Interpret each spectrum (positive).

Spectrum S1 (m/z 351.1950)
79.054 [280] [C6H7+]
81.070 [510] [C6H9+]
91.055 [272] [C7H7+]
93.070 [494] [C7H9+]
95.086 [441] [C7H11+]
105.070 [280] [C8H9+]
107.086 [273] [C8H11+]
109.102 [288] [C8H13+]
119.086 [259] [C9H11+]
121.101 [260] [C9H13+]
123.081 [287] [C8H11O+]
135.117 [284] [C10H15+]
213.080 [329]
229.075 [1000]
231.091 [316]
247.086 [479]
259.206 [276] [C18H27O+ loss of H5KO3]
277.215 [440] [C18H29O2+ loss of H3KO2]
-> Ion formula probably C18H32KO4+. This ion alone may not settle the call. Confidence 0.74. Observed at 684 s.

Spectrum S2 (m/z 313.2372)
71.050 [165] [C4H7O+]
71.086 [193] [C5H11+]
79.055 [76] [C6H7+]
81.070 [221] [C6H9+]
83.086 [127] [C6H11+]
85.101 [145] [C6H13+]
95.086 [233] [C7H11+]
97.101 [176] [C7H13+]
109.101 [196] [C8H13+]
116.017 [82]
123.117 [67] [C9H15+]
125.096 [1000] [C8H13O+]
141.128 [107] [C9H17O+]
167.107 [69] [C10H15O2+]
173.118 [86] [C9H17O3+]
210.095 [75]
277.216 [392] [C18H29O2+ loss of 2 H2O]
285.127 [72]
-> A weak lead: FA 18:2;O2, C18H32O4, [M+H]+. Confidence 0.84. Observed at 686 s.

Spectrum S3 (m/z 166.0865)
80.050 [124] [C5H6N+ loss of C4H6O2]
87.044 [82] [C4H7O2+ loss of C5H5N]
95.049 [22] [C6H7O+ loss of C3H5NO]
103.054 [23] [C8H7+ loss of CH5NO2]
108.045 [19] [C6H6NO+ loss of C3H6O]
110.060 [19] [C6H8NO+ loss of C3H4O]
115.964 [136]
116.972 [102]
118.065 [22] [C8H8N+ loss of CH4O2]
120.081 [350] [C8H10N+ loss of CH2O2]
124.087 [91]
133.975 [67]
136.076 [341] [C8H10NO+ loss of CH2O]
138.091 [17] [C8H12NO+ loss of CO]
142.967 [36]
148.076 [57] [C9H10NO+ loss of H2O]
161.013 [18]
166.086 [1000] [C9H12NO2+ (precursor)]
-> Ion C9H12NO2+, likely [M+H]+ of C9H11NO2; structure open. Confidence 0.71. Observed at 690 s.
Chance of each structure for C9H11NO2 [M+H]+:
  18% Phenylalanine, NC(Cc1ccccc1)C(=O)O
  3% 3-(hydroxymethyl)-6,7-dihydro-5H-indolizin-8-one, O=C1CCCn2c(CO)ccc21
  79% other

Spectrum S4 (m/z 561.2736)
73.029 [502] [C3H5O2+]
79.055 [449] [C6H7+]
81.070 [1000] [C6H9+]
85.029 [393] [C4H5O2+]
93.070 [597] [C7H9+]
95.086 [891] [C7H11+]
107.086 [380] [C8H11+]
109.029 [750] [C6H5O2+]
109.101 [459] [C8H13+]
111.044 [736] [C6H7O2+]
121.101 [424] [C9H13+]
127.039 [439] [C6H7O3+]
132.996 [317] [C4H5O3S+]
135.117 [323] [C10H15+]
191.001 [379] [C6H7O5S+]
261.222 [497] [C18H29O+]
335.258 [359] [C21H35O3+]
561.273 [756] [C27H45O10S+ (precursor)]
-> Ion formula probably C27H45O10S+. Confidence 0.76. Observed at 691 s.

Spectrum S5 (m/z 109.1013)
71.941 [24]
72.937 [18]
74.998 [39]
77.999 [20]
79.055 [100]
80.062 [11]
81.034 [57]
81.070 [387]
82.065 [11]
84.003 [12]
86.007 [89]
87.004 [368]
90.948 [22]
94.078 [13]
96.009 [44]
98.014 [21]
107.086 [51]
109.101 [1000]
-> Ion formula C8H13+; adduct and structure open. Possibly formed in the source. Observed at 692 s.

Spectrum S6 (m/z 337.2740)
79.055 [151] [C6H7+]
81.070 [698] [C6H9+]
83.086 [228] [C6H11+]
91.054 [99] [C7H7+]
93.070 [182] [C7H9+]
95.086 [711] [C7H11+]
97.101 [140] [C7H13+]
105.070 [76] [C8H9+]
107.086 [129] [C8H11+]
109.101 [361] [C8H13+]
119.086 [90] [C9H11+]
121.101 [138] [C9H13+]
123.117 [155] [C9H15+]
133.101 [97] [C10H13+]
135.117 [77] [C10H15+]
245.227 [83] [C18H29+ loss of C3H8O3]
263.237 [120] [C18H31O+ loss of C3H6O2]
337.274 [1000] [C21H37O3+ (precursor)]
-> A weak lead: MG 18:2, C21H38O4, [M+H-H2O]+. Confidence 0.58. Observed at 693 s.

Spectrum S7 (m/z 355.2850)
79.055 [256] [C6H7+]
81.070 [1000] [C6H9+]
83.086 [347] [C6H11+]
93.070 [386] [C7H9+]
95.086 [966] [C7H11+]
97.101 [282] [C7H13+]
107.086 [289] [C8H11+]
109.101 [658] [C8H13+]
119.086 [227] [C9H11+]
121.101 [376] [C9H13+]
123.117 [344] [C9H15+]
133.101 [364] [C10H13+]
135.117 [257] [C10H15+]
161.133 [238] [C12H17+]
163.148 [228] [C12H19+]
245.227 [671] [C18H29+]
263.237 [611] [C18H31O+ loss of C3H8O3]
337.274 [377] [C21H37O3+ loss of H2O]
-> Ion C21H39O4+, likely [M+H]+ of C21H38O4; structure open. Confidence 0.95. Observed at 693 s.

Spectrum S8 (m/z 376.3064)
71.050 [413] [C4H7O+]
71.086 [79] [C5H11+]
81.070 [289] [C6H9+]
83.086 [95] [C6H11+]
93.070 [118] [C7H9+]
95.086 [130] [C7H11+]
97.101 [174] [C7H13+]
99.081 [90] [C6H11O+]
107.086 [130] [C8H11+]
109.101 [680] [C8H13+]
119.086 [77] [C9H11+]
125.096 [200] [C8H13O+]
155.107 [298] [C9H15O2+]
155.143 [118] [C10H19O+]
173.118 [1000] [C9H17O3+]
187.133 [739] [C10H19O3+]
203.128 [177] [C10H19O4+]
277.216 [193] [C18H29O2+ loss of C2H13NO3]
-> Ion C20H42NO5+, likely [M+NH4]+ of C20H38O5; structure open. Likely class: Fatty Acyls. Confidence 0.88. Observed at 697 s.

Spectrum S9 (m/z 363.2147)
109.101 [10] [C8H13+]
123.080 [14] [C8H11O+]
152.057 [129]
177.128 [13] [C12H17O+]
313.177 [53]
331.188 [178] [C18H28NaO4+ loss of CH4O]
363.215 [1000] [C19H32NaO5+ (precursor)]
-> Ion formula probably C19H32NaO5+. This ion alone may not settle the call. Confidence 0.58. Observed at 698 s.

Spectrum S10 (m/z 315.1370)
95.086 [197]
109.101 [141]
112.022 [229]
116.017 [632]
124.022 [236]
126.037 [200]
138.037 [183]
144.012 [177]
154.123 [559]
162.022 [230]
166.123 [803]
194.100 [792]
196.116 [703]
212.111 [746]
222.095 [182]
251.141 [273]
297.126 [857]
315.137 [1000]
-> Mass differences fit H2O to 297.126. Ranked ion formulas (unconfirmed): C14H23N2O4S+ 0.78. The first would be C14H22N2O4S as [M+H]+. Under C14H23N2O4S+: main product ions: 297.126 C14H21N2O3S+, 222.095 C12H16NOS+, 212.111 C11H18NOS+, 196.116 C11H18NS+, 194.100 C11H16NS+, 166.123 C10H16NO+, 162.022 C5H8NO3S+, 154.123 C9H16NO+, 144.012 C5H6NO2S+, 138.037 C7H8NS+, 126.037 C6H8NS+, 124.022 C6H6NS+, 116.017 C4H6NOS+, 112.022 C5H6NS+, 109.101 C8H13+, 95.086 C7H11+. Observed at 698 s.

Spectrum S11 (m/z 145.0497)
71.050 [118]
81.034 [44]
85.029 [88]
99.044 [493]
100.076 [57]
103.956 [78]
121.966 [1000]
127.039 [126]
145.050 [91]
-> Ion formula C6H9O4+; adduct and structure open. Much of the strong signal is not assigned to this ion. Observed at 700 s.

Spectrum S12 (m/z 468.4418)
71.086 [25] [C5H11+]
81.070 [50] [C6H9+]
83.086 [28] [C6H11+]
84.081 [69] [C5H10N+]
85.065 [105] [C5H9O+]
85.101 [15]
95.086 [27] [C7H11+]
102.092 [296] [C5H12NO+]
123.117 [34] [C9H15+]
128.107 [16]
184.169 [13]
311.294 [556] [C20H39O2+]
328.321 [80] [C20H42NO2+]
368.353 [590] [C23H46NO2+]
412.378 [14]
468.442 [1000] [C29H58NO3+ (precursor)]
-> [M+H]+ of C29H57NO3; probably CCCCCCCCCCCCCCCCCC(=O)OCCN1C(C)(C)CC(O)CC1(C)C or a near isomer. Likely class: Fatty Acyls. Confidence 0.71. Observed at 702 s.
Chance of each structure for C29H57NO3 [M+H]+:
  71% CCCCCCCCCCCCCCCCCC(=O)OCCN1C(C)(C)CC(O)CC1(C)C
  29% other

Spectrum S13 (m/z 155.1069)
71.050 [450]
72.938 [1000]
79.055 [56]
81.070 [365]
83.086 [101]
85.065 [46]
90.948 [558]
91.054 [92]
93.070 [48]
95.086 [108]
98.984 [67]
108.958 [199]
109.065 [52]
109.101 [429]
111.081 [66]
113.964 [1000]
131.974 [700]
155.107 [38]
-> Ion C9H15O2+, likely [M+H]+ of C9H14O2; structure open. Much of the strong signal is not assigned to this ion. Observed at 702 s.

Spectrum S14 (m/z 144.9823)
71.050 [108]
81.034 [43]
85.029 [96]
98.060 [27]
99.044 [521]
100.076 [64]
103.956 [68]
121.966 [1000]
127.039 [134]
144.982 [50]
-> Reads as inorganic or metal-containing ion. A better scan would help confirm this. Confidence 0.78. Observed at 702 s.

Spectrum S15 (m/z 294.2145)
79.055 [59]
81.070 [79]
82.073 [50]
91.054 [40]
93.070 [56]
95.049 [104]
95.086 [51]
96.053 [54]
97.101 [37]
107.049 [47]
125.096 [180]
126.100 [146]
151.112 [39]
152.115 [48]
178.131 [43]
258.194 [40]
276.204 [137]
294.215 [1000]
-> Ion formula C18H29O3+; adduct and structure open. What was isolated is the M+1 isotope of that ion. Confidence 0.98. Observed at 704 s.

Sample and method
Source: Solanum lycopersicum
MS platform: Q Exactive
Preparation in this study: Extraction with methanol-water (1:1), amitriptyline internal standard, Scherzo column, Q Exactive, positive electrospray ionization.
This injection: extract: methanol-water (1:1); material: Locular Tissue; method: Scherzo column, positive ESI, Q Exactive
Dataset: Tomato Endophyte Positive Mode
Repository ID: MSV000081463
